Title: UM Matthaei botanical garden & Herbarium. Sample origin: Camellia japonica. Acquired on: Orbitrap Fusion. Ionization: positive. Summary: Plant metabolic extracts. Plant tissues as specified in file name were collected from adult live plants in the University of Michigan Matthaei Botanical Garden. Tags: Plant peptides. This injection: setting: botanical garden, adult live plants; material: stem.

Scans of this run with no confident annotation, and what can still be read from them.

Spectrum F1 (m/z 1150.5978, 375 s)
85.0288 | 223 <C4H5O2+>; 91.0392 | 192 <C3H7O3+>; 97.0287 | 128 <C5H5O2+>; 127.0387 | 264 <C6H7O3+>; 141.0175 | 222 <C6H5O4+>; 145.0493 | 443 <C6H9O4+>; 159.0282 | 89 <C6H7O5+>; 163.0597 | 999 <C6H11O5+>; 191.1788 | 60 <C14H23+>; 321.0805 | 123 <C12H17O10+>; 339.0902 | 133 <C22H13NO3+•>; 407.3303 | 459 <C29H43O+>; 425.3402 | 144 <C29H45O2+>; 708.2519 | 60
Result: Tentatively COC(=O)C1OC(OC2CCC3(C)C(CCC4(C)C3CC=C3C5CC(C)(C)CCC5(C(=O)OC5OC(CO)C(O)C(O)C5O)CCC34C)C2(C)C)C(OC2OC(CO)C(O)C(O)C2O)C(OC2OC(CO)C(O)C(O)C2O)C1O or a related isomer (C55H88O24, [M+NH4]+). Class: Prenol lipids.

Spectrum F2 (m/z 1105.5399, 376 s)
85.0288 | 234 <C4H5O2+>; 91.0393 | 184 <C3H7O3+>; 95.0856 | 48 <C7H11+>; 97.0285 | 200 <C5H5O2+>; 127.0389 | 296 <C6H7O3+>; 141.0180 | 435 <C6H5O4+>; 145.0493 | 454 <C6H9O4+>; 159.0286 | 163 <C6H7O5+>; 163.0597 | 999 <C6H11O5+>; 177.0387 | 41 <C6H9O6+>; 321.0804 | 108 <C12H17O10+>; 339.0921 | 93 <C12H19O11+>; 407.3306 | 230 <C29H43O+>; 425.3385 | 121
Result: Tentatively Camellioside a, CC1(C)CCC2(O)C(=O)CC3(C)C(=CCC4C5(C)CCC(OC6OC(C(=O)O)C(O)C(OC7OC(CO)C(O)C(O)C7OC7OC(CO)C(O)C(O)C7O)C6OC6OC(CO)C(O)C(O)C6O)C(C)(C)C5CCC43C)C2C1 or a related isomer (C53H84O24, [M+H]+).
Possible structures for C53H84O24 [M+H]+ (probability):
Camellioside a, CC1(C)CCC2(O)C(=O)CC3(C)C(=CCC4C5(C)CCC(OC6OC(C(=O)O)C(O)C(OC7OC(CO)C(O)C(O)C7OC7OC(CO)C(O)C(O)C7O)C6OC6OC(CO)C(O)C(O)C6O)C(C)(C)C5CCC43C)C2C1, p=0.13
Camellidin II, CC1(C)CCC2C(=O)CC3(C)C(=CCC4C5(C)CCC(OC6OC(C(=O)O)C(O)C(OC7OC(CO)C(O)C(O)C7OC7OC(CO)C(O)C(O)C7O)C6OC6OC(CO)C(O)C(O)C6O)C(C)(C)C5CCC43C)C2(O)C1, p=0.13
none of these, p=0.74

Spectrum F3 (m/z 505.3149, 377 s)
177.0907 | 139 <C11H13O2+>; 205.1587 | 75 <C14H21O+>; 217.1216 | 68 <C14H17O2+>; 219.1379 | 80 <C14H19O2+>; 233.1528 | 53 <C15H21O2+>; 405.2778 | 99 <C28H37O2+>; 409.2362 | 61 <C26H33O4+ (loss of C3H12O3)>; 423.2886 | 335 <C28H39O3+ (loss of CH6O4)>; 433.2743 | 49 <C29H37O3+ (loss of H8O4)>; 441.2988 | 999 <C28H41O4+ (loss of CH2O2 + H2O)>; 451.2806 | 120; 469.2934 | 588 <C29H41O5+ (loss of 2 H2O)>; 487.3044 | 847 <C29H43O6+ (loss of H2O)>; 505.3148 | 121 <C29H45O7+ (precursor)>
Result: Likely formula C29H44O7 ([M+H]+, ion C29H45O7+).

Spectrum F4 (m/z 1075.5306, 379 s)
85.0287 | 202 <C4H5O2+>; 91.0393 | 185 <C3H7O3+>; 97.0287 | 193 <C5H5O2+>; 115.0390 | 64 <C5H7O3+>; 127.0389 | 281 <C6H7O3+>; 133.0494 | 70 <C5H9O4+>; 141.0180 | 417 <C6H5O4+>; 145.0491 | 408 <C6H9O4+>; 159.0286 | 183 <C6H7O5+>; 163.0598 | 999 <C6H11O5+>; 177.0392 | 70 <C6H9O6+>; 339.0911 | 175 <C12H19O11+>; 407.3301 | 220 <C29H43O+>; 425.3401 | 138 <C29H45O2+>
Result: Tentatively CC1(C)CCC2(O)C(=O)CC3(C)C(=CCC4C5(C)CCC(OC6OC(C(=O)O)C(O)C(OC7OC(CO)C(O)C(O)C7OC7OCC(O)C(O)C7O)C6OC6OC(CO)C(O)C(O)C6O)C(C)(C)C5CCC43C)C2C1 or a related isomer (C52H82O23, [M+H]+).

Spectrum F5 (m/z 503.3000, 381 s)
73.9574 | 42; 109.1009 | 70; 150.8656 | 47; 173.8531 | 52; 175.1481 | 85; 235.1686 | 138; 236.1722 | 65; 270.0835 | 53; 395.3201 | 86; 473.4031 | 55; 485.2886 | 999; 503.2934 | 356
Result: Losses from the precursor: H2O to 485.2886. By mass alone: 109.1009 C8H13+. No formula scored well. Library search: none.

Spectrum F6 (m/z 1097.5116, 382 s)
299.0733 | 27; 335.0940 | 818 <C11H20NaO10+>; 343.0623 | 101; 655.1675 | 999 <C23H36NaO20+>; 745.5491 | 22; 1097.5107 | 963 <C52H82NaO23+ (precursor)>
Result: Tentatively CC1(C)CCC2(O)C(=O)CC3(C)C(=CCC4C5(C)CCC(OC6OC(C(=O)O)C(O)C(OC7OC(CO)C(O)C(O)C7OC7OCC(O)C(O)C7O)C6OC6OC(CO)C(O)C(O)C6O)C(C)(C)C5CCC43C)C2C1 or a related isomer (C52H82O23, [M+Na]+). Class: Organooxygen compounds.

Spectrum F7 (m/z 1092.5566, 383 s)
85.0288 | 311 <C4H5O2+>; 91.0392 | 150 <C3H7O3+>; 97.0287 | 314 <C5H5O2+>; 115.0390 | 151 <C5H7O3+>; 127.0389 | 324 <C6H7O3+>; 133.0494 | 220 <C5H9O4+>; 141.0179 | 500 <C6H5O4+>; 145.0492 | 467 <C6H9O4+>; 159.0285 | 194 <C6H7O5+>; 163.0597 | 999 <C6H11O5+>; 295.1014 | 179 <C11H19O9+>; 339.0916 | 222 <C12H19O11+>; 407.3297 | 570 <C29H43O+>; 425.3405 | 269 <C29H45O2+>
Result: Tentatively CC1(C)CCC2(O)C(=O)CC3(C)C(=CCC4C5(C)CCC(OC6OC(C(=O)O)C(O)C(OC7OC(CO)C(O)C(O)C7OC7OCC(O)C(O)C7O)C6OC6OC(CO)C(O)C(O)C6O)C(C)(C)C5CCC43C)C2C1 or a related isomer (C52H82O23, [M+NH4]+).
Possible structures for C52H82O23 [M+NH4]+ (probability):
CC1(C)CCC2(O)C(=O)CC3(C)C(=CCC4C5(C)CCC(OC6OC(C(=O)O)C(O)C(OC7OC(CO)C(O)C(O)C7OC7OCC(O)C(O)C7O)C6OC6OC(CO)C(O)C(O)C6O)C(C)(C)C5CCC43C)C2C1, p=0.21
CC1(C)CCC2(O)C(=O)CC3(C)C(=CCC4C5(C)CCC(OC6OC(C(=O)O)C(O)C(OC7OC(CO)C(O)C(O)C7O)C6OC6OCC(O)C(O)C6OC6OC(CO)C(O)C(O)C6O)C(C)(C)C5CCC43C)C2C1, p=0.04
none of these, p=0.75

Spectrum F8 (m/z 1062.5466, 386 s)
85.0289 | 218 <C4H5O2+>; 91.0395 | 133 <C3H7O3+>; 97.0287 | 455 <C5H5O2+>; 115.0388 | 263 <C5H7O3+>; 127.0390 | 234 <C6H7O3+>; 133.0492 | 133 <C5H9O4+>; 141.0179 | 408 <C6H5O4+>; 145.0494 | 351 <C6H9O4+>; 159.0288 | 217 <C6H7O5+>; 163.0598 | 999 <C6H11O5+>; 273.0602 | 162 <C11H13O8+>; 339.0915 | 212 <C12H19O11+>; 407.3300 | 918 <C29H43O+>; 425.3407 | 444 <C29H45O2+>
Result: Tentatively CC1(C)CCC2(O)C(=O)CC3(C)C(=CCC4C5(C)CCC(OC6OC(C(=O)O)C(OC7OC(CO)C(O)C7O)C(OC7OCC(O)C(O)C7O)C6OC6OC(CO)C(O)C(O)C6O)C(C)(C)C5CCC43C)C2C1 or a related isomer (C51H80O22, [M+NH4]+).

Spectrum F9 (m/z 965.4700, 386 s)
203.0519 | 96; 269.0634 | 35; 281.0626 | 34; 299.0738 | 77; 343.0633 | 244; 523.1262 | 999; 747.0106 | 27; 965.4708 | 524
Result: Likely formula C47H74O19 ([M+Na]+, ion C47H74NaO19+). Much of the strong signal is not assigned to this ion.

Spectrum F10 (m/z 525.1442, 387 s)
61.0291 | 133 <C2H5O2+>; 69.0341 | 279 <C4H5O+>; 81.0339 | 930 <C5H5O+>; 85.0289 | 515 <C4H5O2+>; 91.0393 | 200 <C3H7O3+>; 97.0287 | 666 <C5H5O2+>; 99.0443 | 226 <C5H7O2+>; 109.0285 | 537 <C6H5O2+>; 127.0388 | 999 <C6H7O3+>; 141.0179 | 434 <C6H5O4+>; 145.0493 | 276 <C6H9O4+>; 173.0444 | 270 <C7H9O5+>; 181.0494 | 197 <C9H9O4+>; 187.0599 | 719 <C8H11O5+>
Result: Best ion formula, uncertain: C20H29O16+.

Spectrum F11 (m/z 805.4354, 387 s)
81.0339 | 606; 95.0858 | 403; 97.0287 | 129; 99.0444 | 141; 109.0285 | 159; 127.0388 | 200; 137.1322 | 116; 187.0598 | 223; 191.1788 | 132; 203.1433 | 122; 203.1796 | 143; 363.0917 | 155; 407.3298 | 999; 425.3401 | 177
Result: By mass alone: 137.1322 C10H17+, 109.0285 C6H5O2+, 99.0444 C5H7O2+, 97.0287 C5H5O2+, 95.0858 C7H11+, 81.0339 C5H5O+. No formula scored well. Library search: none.

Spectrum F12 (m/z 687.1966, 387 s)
69.0341 | 174 <C4H5O+>; 81.0339 | 732 <C5H5O+>; 85.0288 | 482 <C4H5O2+>; 91.0393 | 161 <C3H7O3+>; 97.0287 | 396 <C5H5O2+>; 99.0444 | 259 <C5H7O2+>; 109.0285 | 367 <C6H5O2+>; 127.0389 | 999 <C6H7O3+>; 141.0181 | 368 <C6H5O4+>; 145.0493 | 303 <C6H9O4+>; 163.0603 | 150 <C6H11O5+>; 173.0438 | 251 <C7H9O5+>; 187.0596 | 461 <C8H11O5+>; 363.0928 | 135 <C14H19O11+>
Result: Best ion formula, uncertain: C26H39O21+.

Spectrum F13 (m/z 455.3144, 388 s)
95.0856 | 91 <C7H11+>; 97.1014 | 83 <C7H13+>; 201.1272 | 137 <C14H17O+>; 203.1428 | 83 <C14H19O+>; 217.1223 | 79 <C14H17O2+>; 219.1374 | 591 <C14H19O2+>; 233.1528 | 88 <C15H21O2+>; 267.1737 | 95 <C19H23O+>; 295.2061 | 65 <C21H27O+>; 379.2245 | 72; 394.2494 | 157 <C26H34O3+•>; 419.2934 | 245 <C29H39O2+ (loss of 2 H2O)>; 437.3043 | 781 <C29H41O3+ (loss of H2O)>; 455.3144 | 999 <C29H43O4+ (precursor)>
Result: Best ion formula, uncertain: C29H43O4+.

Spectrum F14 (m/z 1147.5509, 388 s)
85.0286 | 161 <C4H5O2+>; 91.0393 | 63 <C3H7O3+>; 97.0286 | 255 <C5H5O2+>; 127.0388 | 368 <C6H7O3+>; 141.0180 | 210 <C6H5O4+>; 145.0493 | 248 <C6H9O4+>; 159.0284 | 125 <C6H7O5+>; 163.0596 | 405 <C6H11O5+>; 187.0598 | 999 <C8H11O5+>; 205.0703 | 736 <C8H13O6+>; 363.0916 | 79 <C14H19O11+>; 407.3282 | 230; 425.3427 | 86 <C29H45O2+>; 745.5648 | 47 <C45H77O8+>
Result: Tentatively Camellioside B, CC(=O)OC1C(CO)OC(OC2C(OC3CCC4(C)C(CCC5(C)C4CC=C4C6CC(C)(C)CCC6(O)C(=O)CC45C)C3(C)C)OC(C(=O)O)C(O)C2OC2OC(CO)C(O)C(O)C2OC2OC(CO)C(O)C(O)C2O)C(O)C1O or a related isomer (C55H86O25, [M+H]+). Class: Prenol lipids.
Possible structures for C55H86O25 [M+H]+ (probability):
Camellioside B, CC(=O)OC1C(CO)OC(OC2C(OC3CCC4(C)C(CCC5(C)C4CC=C4C6CC(C)(C)CCC6(O)C(=O)CC45C)C3(C)C)OC(C(=O)O)C(O)C2OC2OC(CO)C(O)C(O)C2OC2OC(CO)C(O)C(O)C2O)C(O)C1O, p=0.10
none of these, p=0.90

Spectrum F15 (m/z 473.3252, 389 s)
95.0858 | 38 <C7H11+>; 109.1013 | 69 <C8H13+>; 121.1011 | 33 <C9H13+>; 123.1168 | 45 <C9H15+>; 167.1063 | 102 <C10H15O2+>; 181.1218 | 57 <C11H17O2+>; 219.1375 | 103 <C14H19O2+>; 237.1476 | 102 <C14H21O3+>; 237.1836 | 36; 249.1478 | 81 <C15H21O3+>; 419.2925 | 46; 437.3043 | 104 <C29H41O3+ (loss of 2 H2O)>; 455.3145 | 303 <C29H43O4+ (loss of H2O)>; 473.3251 | 999 <C29H45O5+ (precursor)>
Result: Best ion formula, uncertain: C29H45O5+.
Possible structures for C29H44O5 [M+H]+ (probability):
CC(=CCCC(C)C1CCC2(C)C3CCC45OCC3(C(=O)CC12C)C4CCC(O)C5C)C(=O)O, p=0.15
none of these, p=0.85
